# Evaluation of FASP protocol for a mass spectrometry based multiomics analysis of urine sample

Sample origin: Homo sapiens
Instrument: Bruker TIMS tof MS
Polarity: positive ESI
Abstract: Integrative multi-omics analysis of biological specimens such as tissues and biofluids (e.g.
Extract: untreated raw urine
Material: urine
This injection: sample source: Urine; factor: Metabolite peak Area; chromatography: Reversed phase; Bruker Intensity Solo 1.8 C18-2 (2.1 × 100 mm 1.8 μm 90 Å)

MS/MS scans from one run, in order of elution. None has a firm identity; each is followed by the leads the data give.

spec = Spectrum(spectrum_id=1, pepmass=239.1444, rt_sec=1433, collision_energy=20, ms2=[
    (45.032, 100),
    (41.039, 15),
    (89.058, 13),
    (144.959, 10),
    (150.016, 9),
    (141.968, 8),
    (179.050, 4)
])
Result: C10H23O6+; most likely C10H22O6 as [M+H]+. No structure assigned. A better scan would help confirm this. (p = 0.92).
Structure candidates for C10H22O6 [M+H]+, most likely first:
- pentaethylene glycol, OCCOCCOCCOCCOCCO 0.27
- something else 0.73
Peak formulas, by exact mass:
- 89.058 C4H9O2+
- 45.032 C2H5O+
- 41.039 C3H5+

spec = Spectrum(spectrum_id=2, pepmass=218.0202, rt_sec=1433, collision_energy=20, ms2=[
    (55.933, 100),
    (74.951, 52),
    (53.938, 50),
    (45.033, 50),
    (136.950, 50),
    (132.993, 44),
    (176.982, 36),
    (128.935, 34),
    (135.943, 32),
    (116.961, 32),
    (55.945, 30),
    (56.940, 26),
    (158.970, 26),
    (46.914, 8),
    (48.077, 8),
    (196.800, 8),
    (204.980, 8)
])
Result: Likely inorganic or metal-containing ion. (p = 0.65)

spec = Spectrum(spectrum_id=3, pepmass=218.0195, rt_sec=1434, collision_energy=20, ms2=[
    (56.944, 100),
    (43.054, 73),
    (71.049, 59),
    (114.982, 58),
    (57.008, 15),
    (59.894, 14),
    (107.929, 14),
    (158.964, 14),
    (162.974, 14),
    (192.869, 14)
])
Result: Likely inorganic or metal-containing ion. (p = 0.65)

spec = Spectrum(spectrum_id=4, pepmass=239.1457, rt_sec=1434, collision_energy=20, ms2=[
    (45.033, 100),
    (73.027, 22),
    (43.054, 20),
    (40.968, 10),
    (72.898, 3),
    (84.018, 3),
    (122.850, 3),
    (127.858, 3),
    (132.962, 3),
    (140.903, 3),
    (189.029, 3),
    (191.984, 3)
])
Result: C10H23O6+; most likely C10H22O6 as [M+H]+. No structure assigned. A better scan would help confirm this. (p = 0.92).
Structure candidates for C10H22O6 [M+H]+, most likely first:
- pentaethylene glycol, OCCOCCOCCOCCOCCO 0.27
- something else 0.73
Peak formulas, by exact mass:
- 73.027 C3H5O2+
- 45.033 C2H5O+
- 43.054 C3H7+

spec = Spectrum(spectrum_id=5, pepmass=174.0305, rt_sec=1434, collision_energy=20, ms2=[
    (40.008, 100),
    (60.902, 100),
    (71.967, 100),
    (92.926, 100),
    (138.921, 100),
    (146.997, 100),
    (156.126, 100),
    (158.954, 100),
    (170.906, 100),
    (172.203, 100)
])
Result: Likely inorganic or metal-containing ion. (p = 0.65)

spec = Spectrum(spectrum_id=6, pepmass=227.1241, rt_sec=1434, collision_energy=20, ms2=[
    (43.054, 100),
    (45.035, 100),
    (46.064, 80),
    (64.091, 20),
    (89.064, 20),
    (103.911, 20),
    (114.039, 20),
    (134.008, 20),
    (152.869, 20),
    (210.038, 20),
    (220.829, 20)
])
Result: Fragments with one fitting formula: 46.064 C2H8N+, 43.054 C3H7+.

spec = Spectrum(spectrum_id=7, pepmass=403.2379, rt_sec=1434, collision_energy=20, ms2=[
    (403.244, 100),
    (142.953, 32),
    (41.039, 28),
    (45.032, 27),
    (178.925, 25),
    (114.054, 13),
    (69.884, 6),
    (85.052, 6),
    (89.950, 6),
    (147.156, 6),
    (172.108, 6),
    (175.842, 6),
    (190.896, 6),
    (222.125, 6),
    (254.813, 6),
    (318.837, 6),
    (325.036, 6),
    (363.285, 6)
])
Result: Fragments with one fitting formula: 45.032 C2H5O+, 41.039 C3H5+.

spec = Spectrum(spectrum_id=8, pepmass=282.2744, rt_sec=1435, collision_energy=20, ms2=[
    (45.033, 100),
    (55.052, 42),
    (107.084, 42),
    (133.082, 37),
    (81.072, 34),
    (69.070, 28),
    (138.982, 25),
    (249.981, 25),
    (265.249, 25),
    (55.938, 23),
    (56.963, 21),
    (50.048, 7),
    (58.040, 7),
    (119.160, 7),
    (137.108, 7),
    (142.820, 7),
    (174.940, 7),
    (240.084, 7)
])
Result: Ion formula probably C18H36NO+. A better scan would help confirm this. Much of the strong signal is not assigned to this ion.

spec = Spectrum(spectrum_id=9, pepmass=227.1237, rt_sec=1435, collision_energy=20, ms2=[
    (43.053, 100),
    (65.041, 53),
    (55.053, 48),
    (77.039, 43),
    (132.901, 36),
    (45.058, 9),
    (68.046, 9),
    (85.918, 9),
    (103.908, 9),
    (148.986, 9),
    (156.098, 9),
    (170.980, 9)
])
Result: Fragments with one fitting formula: 55.053 C4H7+, 43.053 C3H7+.

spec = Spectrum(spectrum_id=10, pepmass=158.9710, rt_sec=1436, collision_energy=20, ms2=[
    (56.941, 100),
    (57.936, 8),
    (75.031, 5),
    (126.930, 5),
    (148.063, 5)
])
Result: Likely inorganic or metal-containing ion. (p = 0.65)

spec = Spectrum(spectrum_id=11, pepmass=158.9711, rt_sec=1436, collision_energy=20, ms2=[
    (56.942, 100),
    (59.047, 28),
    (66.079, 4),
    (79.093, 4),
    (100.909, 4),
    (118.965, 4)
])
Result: Likely inorganic or metal-containing ion. A better scan would help confirm this. (p = 0.78)

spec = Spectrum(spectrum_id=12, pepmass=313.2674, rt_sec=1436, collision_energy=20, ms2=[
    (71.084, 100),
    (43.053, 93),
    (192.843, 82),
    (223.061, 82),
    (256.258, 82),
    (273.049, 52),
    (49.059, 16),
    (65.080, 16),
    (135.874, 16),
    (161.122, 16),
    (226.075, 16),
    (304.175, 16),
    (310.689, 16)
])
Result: Fragments with one fitting formula: 71.084 C5H11+, 43.053 C3H7+.

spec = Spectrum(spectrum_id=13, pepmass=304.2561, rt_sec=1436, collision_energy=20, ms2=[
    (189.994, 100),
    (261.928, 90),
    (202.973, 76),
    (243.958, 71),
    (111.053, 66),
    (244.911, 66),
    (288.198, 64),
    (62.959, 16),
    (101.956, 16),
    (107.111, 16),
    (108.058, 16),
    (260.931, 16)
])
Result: Ion formula probably C18H35NNaO+. Another ion of the same compound would help confirm this. Much of the strong signal is not assigned to this ion. The spectrum may be mixed.

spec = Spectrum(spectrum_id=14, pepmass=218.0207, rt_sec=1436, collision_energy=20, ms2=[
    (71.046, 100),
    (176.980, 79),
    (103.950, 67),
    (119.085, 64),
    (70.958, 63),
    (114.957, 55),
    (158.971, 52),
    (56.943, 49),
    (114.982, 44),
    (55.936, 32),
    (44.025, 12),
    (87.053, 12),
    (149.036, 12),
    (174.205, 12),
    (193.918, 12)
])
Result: Likely inorganic or metal-containing ion. (p = 0.65)

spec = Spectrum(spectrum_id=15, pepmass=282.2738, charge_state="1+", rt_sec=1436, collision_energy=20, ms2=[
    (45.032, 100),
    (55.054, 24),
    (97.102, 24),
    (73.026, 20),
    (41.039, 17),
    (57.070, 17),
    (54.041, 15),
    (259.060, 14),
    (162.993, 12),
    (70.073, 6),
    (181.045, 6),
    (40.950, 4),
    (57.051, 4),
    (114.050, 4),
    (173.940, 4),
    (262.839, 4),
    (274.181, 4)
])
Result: The ion is C18H36NO+. A better scan would help confirm this. (p = 0.91).
Peak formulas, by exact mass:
- 97.102 C7H13+
- 57.070 C4H9+
- 55.054 C4H7+
- 45.032 C2H5O+
- 41.039 C3H5+

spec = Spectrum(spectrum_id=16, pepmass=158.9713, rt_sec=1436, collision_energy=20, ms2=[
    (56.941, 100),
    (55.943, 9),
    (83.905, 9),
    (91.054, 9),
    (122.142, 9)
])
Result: Likely inorganic or metal-containing ion. (p = 0.65)

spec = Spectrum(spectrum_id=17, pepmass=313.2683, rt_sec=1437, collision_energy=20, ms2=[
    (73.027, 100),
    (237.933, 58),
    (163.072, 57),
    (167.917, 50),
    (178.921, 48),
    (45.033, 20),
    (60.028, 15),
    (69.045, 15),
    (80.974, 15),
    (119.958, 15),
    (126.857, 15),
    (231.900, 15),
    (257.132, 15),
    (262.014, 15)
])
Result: Fragments with one fitting formula: 73.027 C3H5O2+, 69.045 C3H5N2+, 45.033 C2H5O+.

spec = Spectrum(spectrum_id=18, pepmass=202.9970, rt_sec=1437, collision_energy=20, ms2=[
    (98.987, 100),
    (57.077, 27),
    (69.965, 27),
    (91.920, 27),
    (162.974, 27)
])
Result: Likely inorganic or metal-containing ion. (p = 0.65)

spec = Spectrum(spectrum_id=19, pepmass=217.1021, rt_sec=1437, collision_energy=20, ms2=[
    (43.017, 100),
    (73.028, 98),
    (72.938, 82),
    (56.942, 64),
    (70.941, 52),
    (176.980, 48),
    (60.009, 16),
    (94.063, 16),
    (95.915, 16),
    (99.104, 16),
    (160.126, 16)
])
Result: Likely inorganic or metal-containing ion. A better scan would help confirm this. (p = 0.78)

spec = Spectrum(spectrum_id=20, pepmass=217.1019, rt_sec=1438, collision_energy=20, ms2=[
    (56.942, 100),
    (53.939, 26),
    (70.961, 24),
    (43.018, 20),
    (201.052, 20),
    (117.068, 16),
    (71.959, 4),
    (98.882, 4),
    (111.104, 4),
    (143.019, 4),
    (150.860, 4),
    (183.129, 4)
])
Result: Likely inorganic or metal-containing ion. A better scan would help confirm this. (p = 0.78)

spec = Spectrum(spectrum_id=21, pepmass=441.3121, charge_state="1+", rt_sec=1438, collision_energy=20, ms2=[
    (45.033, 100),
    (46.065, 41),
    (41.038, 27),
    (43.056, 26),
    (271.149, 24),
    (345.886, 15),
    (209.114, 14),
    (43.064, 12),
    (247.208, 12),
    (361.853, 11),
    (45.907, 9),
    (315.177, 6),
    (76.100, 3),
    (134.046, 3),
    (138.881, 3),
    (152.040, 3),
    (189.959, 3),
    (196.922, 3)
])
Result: Fragments with one fitting formula: 46.065 C2H8N+, 45.033 C2H5O+, 41.038 C3H5+. Formula candidates: C24H45N2O3S+, score 0.12.

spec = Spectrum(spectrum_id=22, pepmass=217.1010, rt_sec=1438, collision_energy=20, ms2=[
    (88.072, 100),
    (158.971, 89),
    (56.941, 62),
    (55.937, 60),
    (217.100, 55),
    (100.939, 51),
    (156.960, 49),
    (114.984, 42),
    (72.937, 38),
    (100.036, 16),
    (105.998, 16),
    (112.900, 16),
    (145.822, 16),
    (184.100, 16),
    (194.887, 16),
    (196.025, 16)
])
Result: Likely inorganic or metal-containing ion. A better scan would help confirm this. (p = 0.74)

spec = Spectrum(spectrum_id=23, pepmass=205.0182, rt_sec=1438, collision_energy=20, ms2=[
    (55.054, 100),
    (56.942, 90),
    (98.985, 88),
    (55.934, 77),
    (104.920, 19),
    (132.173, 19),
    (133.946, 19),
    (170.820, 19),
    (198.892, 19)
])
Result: Likely inorganic or metal-containing ion. (p = 0.65)

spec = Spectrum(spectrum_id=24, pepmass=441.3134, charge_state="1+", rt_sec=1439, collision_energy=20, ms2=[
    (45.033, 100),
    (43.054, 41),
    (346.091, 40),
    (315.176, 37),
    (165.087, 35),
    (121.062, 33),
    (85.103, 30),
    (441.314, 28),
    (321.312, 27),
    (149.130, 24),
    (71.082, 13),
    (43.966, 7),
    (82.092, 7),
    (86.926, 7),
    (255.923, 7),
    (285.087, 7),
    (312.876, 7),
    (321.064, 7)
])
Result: Fragments with one fitting formula: 45.033 C2H5O+, 43.054 C3H7+.

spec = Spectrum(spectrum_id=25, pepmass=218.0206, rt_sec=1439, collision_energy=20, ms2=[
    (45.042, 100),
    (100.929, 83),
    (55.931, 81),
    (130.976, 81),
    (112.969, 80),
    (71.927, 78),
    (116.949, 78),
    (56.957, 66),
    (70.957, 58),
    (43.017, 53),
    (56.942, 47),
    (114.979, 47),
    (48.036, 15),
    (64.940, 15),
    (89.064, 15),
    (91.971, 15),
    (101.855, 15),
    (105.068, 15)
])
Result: Likely inorganic or metal-containing ion. (p = 0.65)
